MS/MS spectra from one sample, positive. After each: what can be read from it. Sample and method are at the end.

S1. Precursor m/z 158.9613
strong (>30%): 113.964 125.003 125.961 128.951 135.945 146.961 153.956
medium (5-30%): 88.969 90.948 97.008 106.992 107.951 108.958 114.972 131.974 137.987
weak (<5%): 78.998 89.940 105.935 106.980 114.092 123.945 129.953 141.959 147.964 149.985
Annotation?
Likely inorganic or metal-containing ion. Retention time: 113 s.

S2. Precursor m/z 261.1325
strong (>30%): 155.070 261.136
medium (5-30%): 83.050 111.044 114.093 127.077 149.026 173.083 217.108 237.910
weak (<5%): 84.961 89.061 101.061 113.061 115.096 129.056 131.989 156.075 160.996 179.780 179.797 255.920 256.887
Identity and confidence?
Probably not a sample metabolite as such: magnesium adduct ion, MgC12H19N3O2+. Retention time: 114 s.

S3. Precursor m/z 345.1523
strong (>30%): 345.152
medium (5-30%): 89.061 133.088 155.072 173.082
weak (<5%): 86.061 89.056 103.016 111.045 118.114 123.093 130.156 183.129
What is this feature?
Best ion formula, uncertain: C14H26NaO8+. Another ion of the same compound would help confirm this. Retention time: 115 s.

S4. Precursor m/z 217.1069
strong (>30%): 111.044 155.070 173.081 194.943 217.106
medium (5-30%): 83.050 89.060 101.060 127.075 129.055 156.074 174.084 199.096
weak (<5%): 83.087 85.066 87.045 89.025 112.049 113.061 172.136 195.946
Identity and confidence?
Best ion formula, uncertain: C10H17O5+. Retention time: 119 s.

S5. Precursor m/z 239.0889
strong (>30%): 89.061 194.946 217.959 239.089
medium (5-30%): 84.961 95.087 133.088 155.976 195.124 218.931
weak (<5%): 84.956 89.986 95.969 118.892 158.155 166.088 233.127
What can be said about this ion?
Best ion formula, uncertain: C10H16NaO5+. Another ion of the same compound would help confirm this. Retention time: 121 s.

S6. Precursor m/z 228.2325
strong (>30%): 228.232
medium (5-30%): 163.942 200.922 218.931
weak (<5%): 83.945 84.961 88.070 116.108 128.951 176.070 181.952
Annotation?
Likely inorganic or metal-containing ion. Retention time: 121 s.

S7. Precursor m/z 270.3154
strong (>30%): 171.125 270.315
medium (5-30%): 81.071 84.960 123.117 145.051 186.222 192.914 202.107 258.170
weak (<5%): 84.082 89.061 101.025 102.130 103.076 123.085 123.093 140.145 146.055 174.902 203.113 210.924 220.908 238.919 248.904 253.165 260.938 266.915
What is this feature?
Best ion formula, uncertain: C18H40N+. A better scan would help confirm this. Retention time: 122 s.

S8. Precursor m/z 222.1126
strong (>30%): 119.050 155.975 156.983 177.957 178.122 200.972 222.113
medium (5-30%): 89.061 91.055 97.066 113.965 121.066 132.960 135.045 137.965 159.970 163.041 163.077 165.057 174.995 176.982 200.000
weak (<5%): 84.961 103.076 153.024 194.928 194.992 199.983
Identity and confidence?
Losses from the precursor: CO2 to 178.122. Composition C12H16NO3+; not identified further. Much of the strong signal is not assigned to this ion. Retention time: 124 s.

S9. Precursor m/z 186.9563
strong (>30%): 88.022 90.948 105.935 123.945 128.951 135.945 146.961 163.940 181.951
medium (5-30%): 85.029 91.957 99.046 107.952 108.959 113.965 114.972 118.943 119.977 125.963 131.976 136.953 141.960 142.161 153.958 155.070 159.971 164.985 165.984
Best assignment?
Likely inorganic or metal-containing ion. Retention time: 125 s.

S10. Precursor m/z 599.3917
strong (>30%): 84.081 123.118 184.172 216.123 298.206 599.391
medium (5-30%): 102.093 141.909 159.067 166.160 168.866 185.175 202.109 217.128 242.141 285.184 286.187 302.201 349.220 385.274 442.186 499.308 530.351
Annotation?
Fragments: 216.123 C10H18NO4+, 184.172 C11H22NO+, 84.081 C5H10N+. Best ion formula, uncertain: C31H55N2O9+. Retention time: 130 s.

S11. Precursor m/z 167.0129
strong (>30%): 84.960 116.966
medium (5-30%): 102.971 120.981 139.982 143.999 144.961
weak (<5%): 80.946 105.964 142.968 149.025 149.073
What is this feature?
Likely inorganic or metal-containing ion. Retention time: 130 s.

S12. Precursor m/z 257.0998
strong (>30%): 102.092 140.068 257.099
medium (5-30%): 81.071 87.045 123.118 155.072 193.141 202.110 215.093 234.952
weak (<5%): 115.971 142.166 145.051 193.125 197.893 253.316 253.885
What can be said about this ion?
Composition C10H18NaO6+; not identified further. Another ion of the same compound would help confirm this. Retention time: 132 s.

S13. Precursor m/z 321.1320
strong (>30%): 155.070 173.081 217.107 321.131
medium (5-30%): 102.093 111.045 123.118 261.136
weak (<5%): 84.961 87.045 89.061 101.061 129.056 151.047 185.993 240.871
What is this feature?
Low-mass fragments fit 123.118 C9H15+. Candidate ion formulas, none certain: C17H21O6+ 0.37; C12H21N2O8+ 0.13. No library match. Retention time: 132 s.

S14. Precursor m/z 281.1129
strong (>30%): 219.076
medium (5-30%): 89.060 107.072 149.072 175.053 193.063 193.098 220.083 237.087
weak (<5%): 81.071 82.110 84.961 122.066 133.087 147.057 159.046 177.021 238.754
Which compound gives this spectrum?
Best ion formula, uncertain: C13H17N2O5+. Another ion of the same compound would help confirm this. Retention time: 132 s.

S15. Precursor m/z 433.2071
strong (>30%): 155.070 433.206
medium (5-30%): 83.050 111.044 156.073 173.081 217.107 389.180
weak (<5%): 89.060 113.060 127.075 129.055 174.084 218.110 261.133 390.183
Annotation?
Main product ions: 389.180 C18H29O9+, 217.107 C10H17O5+, 173.081 C8H13O4+, 155.070 C8H11O3+, 111.044 C6H7O2+, 83.050 C5H7O+. Tentatively 1,4,7,14,17,20-hexaoxacyclohexacosane-8,13,21,26-tetrone, O=C1CCCCC(=O)OCCOCCOC(=O)CCCCC(=O)OCCOCCO1 (C20H32O10, [M+H]+). Likely class: Carboxylic acids and derivatives. Retention time: 133 s.
Candidates for C20H32O10 [M+H]+, with the chance of each: 67% 1,4,7,14,17,20-hexaoxacyclohexacosane-8,13,21,26-tetrone, O=C1CCCCC(=O)OCCOCCOC(=O)CCCCC(=O)OCCOCCO1; 33% none of these

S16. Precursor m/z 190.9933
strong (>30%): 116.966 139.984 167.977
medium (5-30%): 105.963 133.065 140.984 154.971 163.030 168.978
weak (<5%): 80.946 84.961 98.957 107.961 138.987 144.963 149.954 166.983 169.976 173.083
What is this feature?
Likely inorganic or metal-containing ion. Retention time: 135 s.

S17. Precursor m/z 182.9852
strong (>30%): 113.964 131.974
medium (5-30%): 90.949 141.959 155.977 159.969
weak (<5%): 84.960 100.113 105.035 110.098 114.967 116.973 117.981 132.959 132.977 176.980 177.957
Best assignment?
Likely inorganic or metal-containing ion. Retention time: 136 s.

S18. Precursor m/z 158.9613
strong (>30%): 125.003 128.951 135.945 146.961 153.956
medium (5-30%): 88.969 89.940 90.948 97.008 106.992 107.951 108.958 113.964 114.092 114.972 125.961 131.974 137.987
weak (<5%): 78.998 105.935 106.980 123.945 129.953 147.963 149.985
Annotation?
Likely inorganic or metal-containing ion. Retention time: 137 s.

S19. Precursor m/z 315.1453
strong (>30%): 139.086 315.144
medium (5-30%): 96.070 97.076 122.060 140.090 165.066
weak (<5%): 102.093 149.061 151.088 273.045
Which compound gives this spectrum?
Candidate ion formulas, none certain: C16H19N4O3+ 0.50. If right, neutral C16H18N4O3, [M+H]+. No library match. Retention time: 141 s.

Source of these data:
Species: Homo sapiens
MS platform: Q Exactive
Study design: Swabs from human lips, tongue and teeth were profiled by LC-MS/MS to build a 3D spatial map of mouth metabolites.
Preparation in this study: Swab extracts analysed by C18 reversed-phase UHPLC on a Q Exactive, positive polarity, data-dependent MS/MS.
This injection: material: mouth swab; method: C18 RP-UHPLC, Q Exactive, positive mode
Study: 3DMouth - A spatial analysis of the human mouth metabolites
